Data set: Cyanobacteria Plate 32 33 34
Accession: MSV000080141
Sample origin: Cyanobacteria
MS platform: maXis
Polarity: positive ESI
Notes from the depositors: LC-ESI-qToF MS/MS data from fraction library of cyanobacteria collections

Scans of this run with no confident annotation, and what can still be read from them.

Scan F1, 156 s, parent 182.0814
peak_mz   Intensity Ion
96.0214   5
109.0282  66        C6H5O2+ loss of C3H7NO
110.0317  5
123.9887  7
124.9945  4
126.0545  20        C6H8NO2+ loss of C3H4O
127.0395  26        C6H7O3+ loss of C3H5N
127.0622  4
134.9191  6
137.0355  9
137.0579  13
144.9905  4
154.0502  91        C7H8NO3+ loss of C2H4
155.0695  13        C8H11O3+ loss of HCN
156.0917  4
164.0154  6
165.0645  4
182.0820  100       precursor
Annotation: Ion C9H12NO3+, likely [M+H]+ of C9H11NO3; structure open.

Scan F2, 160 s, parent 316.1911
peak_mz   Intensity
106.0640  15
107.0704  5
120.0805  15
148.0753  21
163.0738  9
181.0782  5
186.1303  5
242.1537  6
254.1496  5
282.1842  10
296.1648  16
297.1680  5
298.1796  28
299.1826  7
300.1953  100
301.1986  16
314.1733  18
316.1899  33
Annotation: Ion formula probably C19H26NO3+.

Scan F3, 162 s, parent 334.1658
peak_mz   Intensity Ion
93.0570   6
106.0647  5         C7H8N+
107.0705  3
120.0801  3
131.0536  3
174.0910  100       C11H12NO+ loss of C7H12O4
175.0965  13
202.1187  4
228.1333  4
232.1340  7         C14H18NO2+ loss of C4H6O3
240.1341  3
242.1535  7         C16H20NO+ loss of C2H4O4
282.1863  5
298.1791  4
300.1955  5
316.1910  9
332.1852  5
334.1649  14        precursor
Annotation: Ion C18H24NO5+, likely [M+H]+ of C18H23NO5; structure open.
Possible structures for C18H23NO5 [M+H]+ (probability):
- COC1COC(Oc2cc(C)c3nccc(C)c3c2)C(OC)C1O 20%
- COc1cc(C)c2c(ccn2C(=O)OC(C)(C)C)c1COC(C)=O (in silico) 5%
- other 75%

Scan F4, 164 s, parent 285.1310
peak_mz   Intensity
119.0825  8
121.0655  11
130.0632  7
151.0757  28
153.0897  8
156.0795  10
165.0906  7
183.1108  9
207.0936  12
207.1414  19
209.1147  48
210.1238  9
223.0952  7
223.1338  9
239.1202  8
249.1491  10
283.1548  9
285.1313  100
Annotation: Ion formula probably C12H22NaO6+.

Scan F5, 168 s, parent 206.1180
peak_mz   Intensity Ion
103.0538  22        C8H7+ loss of C4H9NO2
104.0573  7
105.0698  100       C8H9+ loss of C4H7NO2
106.0725  14
117.0674  8
119.0486  6         C8H7O+ loss of C4H9NO
122.0969  19        C8H12N+ loss of C4H4O2
147.0805  6         C10H11O+ loss of C2H5NO
149.0948  6
151.0742  19        C9H11O2+ loss of C3H5N
168.0780  6
171.1223  7
174.0644  8
188.1074  93        C12H14NO+ loss of H2O
189.1094  22
194.0843  6
204.1057  7
206.1175  52        precursor
Annotation: Ion C12H16NO2+, likely [M+H]+ of C12H15NO2; structure open.

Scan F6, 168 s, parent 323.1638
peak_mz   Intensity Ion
119.0484  28        C8H7O+
121.0649  48        C8H9O+
131.0859  37        C10H11+ loss of C11H12O3
144.0574  30        C10H8O+•
145.0649  69        C10H9O+ loss of C11H14O2
146.0723  29        C10H10O+•
147.0799  37        C10H11O+ loss of C11H12O2
159.0800  98        C11H11O+ loss of C10H12O2
163.1335  100
173.0956  25        C12H13O+ loss of C9H10O2
187.1119  38        C13H15O+ loss of C8H8O2
217.1032  30
223.0744  42        C15H11O2+ loss of C6H12O
263.1055  38        C18H15O2+ loss of C3H8O
265.1208  59        C18H17O2+ loss of C3H6O
281.1171  28        C18H17O3+ loss of C3H6
293.1524  44        C20H21O2+ loss of CH2O
305.1537  61        C21H21O2+ loss of H2O
Annotation: Ion formula probably C21H23O3+.
Possible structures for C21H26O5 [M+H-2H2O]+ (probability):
- prednisone, CC12C=CC(=O)C=C1CCC1C2C(=O)CC2(C)C1CCC2(O)C(=O)CO 30%
- other 70%

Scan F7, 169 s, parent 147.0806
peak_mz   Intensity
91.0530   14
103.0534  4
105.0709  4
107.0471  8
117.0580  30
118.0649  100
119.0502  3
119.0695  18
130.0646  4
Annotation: Ion formula C10H11O+; adduct and structure open. May be an in-source fragment. Some main peaks are unassigned, so the spectrum may be mixed.

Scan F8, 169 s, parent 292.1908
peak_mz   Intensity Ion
93.0570   13        C6H7N+•
106.0655  26        C7H8N+ loss of C10H18O3
120.0808  11        C8H10N+ loss of C9H16O3
129.0533  8
176.1441  24        C12H18N+ loss of C5H8O3
177.1497  11
192.1397  10
204.1376  10        C13H18NO+ loss of C4H8O2
206.1547  8         C13H20NO+ loss of C4H6O2
214.1596  10        C15H20N+ loss of C2H6O3
215.1664  14        C15H21N+•
216.1766  14
243.1615  9         C16H21NO+•
244.1682  23        C16H22NO+ loss of CH4O2
256.1690  18        C17H22NO+ loss of 2 H2O
262.1807  11        C16H24NO2+ loss of CH2O
290.1716  9
292.1911  100       precursor
Annotation: Ion C17H26NO3+, likely [M+H]+ of C17H25NO3; structure open.
